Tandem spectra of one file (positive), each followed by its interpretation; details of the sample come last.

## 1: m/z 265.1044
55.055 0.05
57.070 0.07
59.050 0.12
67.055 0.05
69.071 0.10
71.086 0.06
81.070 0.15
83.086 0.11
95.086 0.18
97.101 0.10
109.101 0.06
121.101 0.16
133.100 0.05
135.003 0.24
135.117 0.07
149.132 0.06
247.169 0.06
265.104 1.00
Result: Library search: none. No formula scored well. Low-mass fragments fit 135.117 C10H15+, 121.101 C9H13+, 109.101 C8H13+, 97.101 C7H13+, 95.086 C7H11+, 83.086 C6H11+, 81.070 C6H9+, 71.086 C5H11+, 69.071 C5H9+, 67.055 C5H7+, 59.050 C3H7O+, 57.070 C4H9+, 55.055 C4H7+. Observed at 5.9 min.

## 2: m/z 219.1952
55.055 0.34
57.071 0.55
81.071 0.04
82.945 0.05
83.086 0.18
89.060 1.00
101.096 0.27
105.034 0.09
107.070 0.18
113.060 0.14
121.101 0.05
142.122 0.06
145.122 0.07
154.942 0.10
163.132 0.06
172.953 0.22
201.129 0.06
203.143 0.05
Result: [M+H]+ of C12H26O3; best candidate, uncertain: 1-[2-(2-butoxyethoxy)ethoxy]butane, CCCCOCCOCCOCCCC. Class: Organooxygen compounds. Observed at 5.9 min.
Candidates for C12H26O3 [M+H]+, with the chance of each: 1-[2-(2-butoxyethoxy)ethoxy]butane, CCCCOCCOCCOCCCC (0.67); none of these (0.33)
Peak formulas, by exact mass: m/z 55.055 C4H7+; m/z 57.071 C4H9+; m/z 81.071 C6H9+; m/z 83.086 C6H11+; m/z 101.096 C6H13O+; m/z 107.070 C4H11O3+; m/z 121.101 C9H13+ loss of C3H14O3; m/z 145.122 C8H17O2+ loss of C4H10O; m/z 163.132 C8H19O3+ loss of C4H8

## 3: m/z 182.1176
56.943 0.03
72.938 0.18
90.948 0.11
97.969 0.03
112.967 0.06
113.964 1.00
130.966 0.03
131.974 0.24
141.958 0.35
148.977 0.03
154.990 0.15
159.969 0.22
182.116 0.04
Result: Tentative composition C10H16NO2+. The call may need more than this one scan. Some main peaks are unassigned, so the spectrum may be mixed. Observed at 6.0 min.

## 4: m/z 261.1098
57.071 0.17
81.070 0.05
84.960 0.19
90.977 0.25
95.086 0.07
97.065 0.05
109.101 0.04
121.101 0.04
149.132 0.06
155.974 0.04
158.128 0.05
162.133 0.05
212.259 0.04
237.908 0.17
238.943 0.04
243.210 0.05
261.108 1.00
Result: Tentative composition C13H18NaO4+. This ion alone may not settle the call. Observed at 6.0 min.

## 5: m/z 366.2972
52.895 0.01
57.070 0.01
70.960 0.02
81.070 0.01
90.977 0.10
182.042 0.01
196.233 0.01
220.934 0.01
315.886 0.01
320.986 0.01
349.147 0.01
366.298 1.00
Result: Ion formula C20H41NNaO3+; adduct and structure open. This ion alone may not settle the call. Observed at 6.1 min.

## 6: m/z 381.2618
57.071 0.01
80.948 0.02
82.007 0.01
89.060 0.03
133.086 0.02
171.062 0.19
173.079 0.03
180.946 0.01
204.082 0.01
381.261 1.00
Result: Tentative composition C20H38NaO5+. Observed at 6.1 min.
Peak formulas, by exact mass: m/z 57.071 C4H9+; m/z 171.062 C6H12NaO4+; m/z 173.079 C6H14NaO4+; m/z 381.261 C20H38NaO5+ (precursor)

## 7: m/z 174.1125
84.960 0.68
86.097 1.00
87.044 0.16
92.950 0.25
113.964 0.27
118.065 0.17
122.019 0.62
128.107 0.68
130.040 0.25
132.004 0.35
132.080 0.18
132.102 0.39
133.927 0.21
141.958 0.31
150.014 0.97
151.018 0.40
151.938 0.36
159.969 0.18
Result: C8H16NO3+; most likely C8H15NO3 as [M+H]+. No structure assigned. Observed at 6.2 min.

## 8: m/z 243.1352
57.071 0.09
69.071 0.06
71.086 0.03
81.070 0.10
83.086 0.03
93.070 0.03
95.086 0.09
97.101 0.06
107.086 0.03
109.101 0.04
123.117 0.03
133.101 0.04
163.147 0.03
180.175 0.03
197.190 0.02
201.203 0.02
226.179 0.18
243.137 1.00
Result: C14H20NaO2+; most likely C14H20O2 as [M+Na]+. No structure assigned. This ion alone may not settle the call. Observed at 6.3 min.
Peak formulas, by exact mass: m/z 57.071 C4H9+; m/z 69.071 C5H9+; m/z 71.086 C5H11+; m/z 81.070 C6H9+; m/z 83.086 C6H11+; m/z 93.070 C7H9+; m/z 95.086 C7H11+; m/z 97.101 C7H13+; m/z 107.086 C8H11+; m/z 109.101 C8H13+; m/z 123.117 C9H15+; m/z 133.101 C10H13+; m/z 243.137 C14H20NaO2+ (precursor)

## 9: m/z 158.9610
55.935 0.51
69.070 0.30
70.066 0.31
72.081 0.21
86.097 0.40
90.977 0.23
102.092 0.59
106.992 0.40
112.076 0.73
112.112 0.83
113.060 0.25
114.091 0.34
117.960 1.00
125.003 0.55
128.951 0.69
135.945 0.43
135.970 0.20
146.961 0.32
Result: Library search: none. No formula scored well. Precursor loses CH2O to 128.951. Observed at 6.3 min.

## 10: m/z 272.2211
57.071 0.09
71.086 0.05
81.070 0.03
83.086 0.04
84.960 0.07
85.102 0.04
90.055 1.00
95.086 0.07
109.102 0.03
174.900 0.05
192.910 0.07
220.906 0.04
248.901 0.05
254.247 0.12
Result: [M+H]+ of C15H29NO3; probably 2-(dodecanoylamino)propanoic acid, CCCCCCCCCCCC(=O)NC(C)C(=O)O or a near isomer. Class: Carboxylic acids and derivatives. Observed at 6.3 min.
Candidates for C15H29NO3 [M+H]+, with the chance of each: 2-(dodecanoylamino)propanoic acid, CCCCCCCCCCCC(=O)NC(C)C(=O)O (0.39); N-Dodecanoyl-N-methylglycine, CCCCCCCCCCCC(=O)N(C)CC(=O)O (0.17); none of these (0.44)
Peak formulas, by exact mass: m/z 57.071 C4H9+; m/z 71.086 C5H11+; m/z 85.102 C6H13+; m/z 90.055 C3H8NO2+; m/z 95.086 C7H11+

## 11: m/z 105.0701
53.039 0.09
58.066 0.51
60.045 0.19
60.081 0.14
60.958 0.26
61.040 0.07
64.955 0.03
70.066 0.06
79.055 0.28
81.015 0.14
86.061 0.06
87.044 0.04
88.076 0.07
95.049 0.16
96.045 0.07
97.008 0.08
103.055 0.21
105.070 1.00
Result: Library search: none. No formula scored well. Low-mass fragments fit 103.055 C8H7+, 79.055 C6H7+, 53.039 C4H5+. Observed at 6.3 min.

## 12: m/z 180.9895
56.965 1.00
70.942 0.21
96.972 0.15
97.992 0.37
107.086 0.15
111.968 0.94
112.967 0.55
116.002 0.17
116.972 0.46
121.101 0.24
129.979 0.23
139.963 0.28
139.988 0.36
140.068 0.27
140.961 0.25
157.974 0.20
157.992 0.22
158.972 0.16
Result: Reads as calcium adduct ion (CaC3H6N2O3Na+). Observed at 6.4 min.

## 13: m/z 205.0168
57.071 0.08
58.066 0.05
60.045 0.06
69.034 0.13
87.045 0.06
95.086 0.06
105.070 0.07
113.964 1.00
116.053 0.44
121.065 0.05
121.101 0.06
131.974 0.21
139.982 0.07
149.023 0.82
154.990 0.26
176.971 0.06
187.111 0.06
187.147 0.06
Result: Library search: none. No formula scored well. Low-mass fragments fit 87.045 C4H7O2+, 69.034 C4H5O+. Observed at 6.4 min.

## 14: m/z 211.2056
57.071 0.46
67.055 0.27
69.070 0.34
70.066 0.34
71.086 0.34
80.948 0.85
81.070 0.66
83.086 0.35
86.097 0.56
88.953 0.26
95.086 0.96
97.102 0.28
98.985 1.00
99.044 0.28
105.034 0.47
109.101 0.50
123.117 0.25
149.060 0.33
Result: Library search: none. No formula scored well. Low-mass fragments fit 123.117 C9H15+, 109.101 C8H13+, 97.102 C7H13+, 95.086 C7H11+, 83.086 C6H11+, 81.070 C6H9+, 71.086 C5H11+, 69.070 C5H9+, 67.055 C5H7+, 57.071 C4H9+. Observed at 6.5 min.

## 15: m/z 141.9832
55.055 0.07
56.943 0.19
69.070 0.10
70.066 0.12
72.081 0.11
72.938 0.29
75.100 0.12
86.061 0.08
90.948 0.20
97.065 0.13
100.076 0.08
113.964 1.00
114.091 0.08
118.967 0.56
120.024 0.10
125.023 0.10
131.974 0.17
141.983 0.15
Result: Reads as chromium adduct ion (CrC2H6N2O2+). Observed at 6.5 min.

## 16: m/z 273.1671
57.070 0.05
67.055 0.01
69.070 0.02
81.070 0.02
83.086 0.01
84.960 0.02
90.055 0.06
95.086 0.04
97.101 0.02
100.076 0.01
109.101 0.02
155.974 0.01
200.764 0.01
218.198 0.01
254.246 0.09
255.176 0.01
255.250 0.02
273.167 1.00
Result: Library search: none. No formula scored well. Low-mass fragments fit 109.101 C8H13+, 100.076 C5H10NO+, 97.101 C7H13+, 95.086 C7H11+, 83.086 C6H11+, 81.070 C6H9+, 69.070 C5H9+, 67.055 C5H7+, 57.070 C4H9+. Observed at 6.5 min.

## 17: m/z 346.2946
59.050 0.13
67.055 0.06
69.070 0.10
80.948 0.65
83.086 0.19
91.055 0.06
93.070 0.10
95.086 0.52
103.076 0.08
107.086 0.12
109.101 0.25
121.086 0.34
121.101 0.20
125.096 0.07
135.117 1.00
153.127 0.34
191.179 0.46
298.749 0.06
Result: C19H40NO4+; most likely C19H36O4 as [M+NH4]+. No structure assigned. Observed at 6.5 min.
Peak formulas, by exact mass: m/z 59.050 C3H7O+; m/z 67.055 C5H7+; m/z 69.070 C5H9+; m/z 83.086 C6H11+; m/z 91.055 C7H7+; m/z 93.070 C7H9+; m/z 95.086 C7H11+; m/z 103.076 C5H11O2+; m/z 107.086 C8H11+; m/z 109.101 C8H13+; m/z 121.086 C5H13O3+; m/z 121.101 C9H13+; m/z 125.096 C8H13O+; m/z 135.117 C10H15+; m/z 153.127 C10H17O+

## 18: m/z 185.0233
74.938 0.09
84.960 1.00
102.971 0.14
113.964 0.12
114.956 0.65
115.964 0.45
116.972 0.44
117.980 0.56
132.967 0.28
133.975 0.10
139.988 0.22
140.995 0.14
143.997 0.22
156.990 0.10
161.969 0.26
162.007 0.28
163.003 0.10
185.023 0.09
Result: Reads as inorganic or metal-containing ion. Observed at 6.6 min.

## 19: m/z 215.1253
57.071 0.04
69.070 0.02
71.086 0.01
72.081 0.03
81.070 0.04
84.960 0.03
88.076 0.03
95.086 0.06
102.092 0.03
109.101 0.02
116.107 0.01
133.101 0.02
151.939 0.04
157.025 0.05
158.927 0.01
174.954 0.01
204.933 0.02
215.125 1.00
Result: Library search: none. No formula scored well. Low-mass fragments fit 72.081 C4H10N+, 71.086 C5H11+, 57.071 C4H9+. Observed at 6.6 min.

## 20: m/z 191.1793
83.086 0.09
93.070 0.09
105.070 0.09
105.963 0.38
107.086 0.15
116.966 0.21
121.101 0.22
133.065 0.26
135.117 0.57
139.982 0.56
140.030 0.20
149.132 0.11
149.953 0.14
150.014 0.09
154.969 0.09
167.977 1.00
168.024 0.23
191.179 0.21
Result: Tentative composition C14H23+. Some main peaks are unassigned, so the spectrum may be mixed. Observed at 6.6 min.

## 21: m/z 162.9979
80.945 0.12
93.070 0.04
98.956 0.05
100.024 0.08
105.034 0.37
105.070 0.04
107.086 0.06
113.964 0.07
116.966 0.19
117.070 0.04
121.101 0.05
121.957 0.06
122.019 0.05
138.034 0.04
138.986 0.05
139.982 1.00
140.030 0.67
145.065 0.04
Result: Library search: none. No formula scored well. Observed at 6.6 min.

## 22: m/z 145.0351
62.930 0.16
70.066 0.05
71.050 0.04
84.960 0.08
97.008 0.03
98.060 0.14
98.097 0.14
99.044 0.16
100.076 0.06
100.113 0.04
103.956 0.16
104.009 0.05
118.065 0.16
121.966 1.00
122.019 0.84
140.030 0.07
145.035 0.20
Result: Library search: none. No formula scored well. Observed at 6.7 min.

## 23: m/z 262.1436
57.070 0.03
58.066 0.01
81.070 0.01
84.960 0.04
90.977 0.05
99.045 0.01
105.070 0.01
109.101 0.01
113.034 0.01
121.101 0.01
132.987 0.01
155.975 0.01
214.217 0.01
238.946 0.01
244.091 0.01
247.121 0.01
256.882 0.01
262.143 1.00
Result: Tentative composition C15H20NO3+. Observed at 6.7 min.

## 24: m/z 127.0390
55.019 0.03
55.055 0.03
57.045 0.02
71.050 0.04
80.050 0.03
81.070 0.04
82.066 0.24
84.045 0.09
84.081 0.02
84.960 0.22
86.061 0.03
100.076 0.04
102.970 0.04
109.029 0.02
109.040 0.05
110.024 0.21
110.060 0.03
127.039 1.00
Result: Ion formula C6H7O3+; adduct and structure open. A better scan would help confirm this. Observed at 6.7 min.

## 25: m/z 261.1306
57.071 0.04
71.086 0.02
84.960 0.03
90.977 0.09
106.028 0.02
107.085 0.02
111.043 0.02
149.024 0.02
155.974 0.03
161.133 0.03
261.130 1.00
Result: Ion formula C10H22NaO6+; adduct and structure open. This ion alone may not settle the call. Observed at 6.8 min.

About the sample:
Instrument: Q Exactive
Method: C18 positive ESI Q Exactive Plus
Run type: standard
Study: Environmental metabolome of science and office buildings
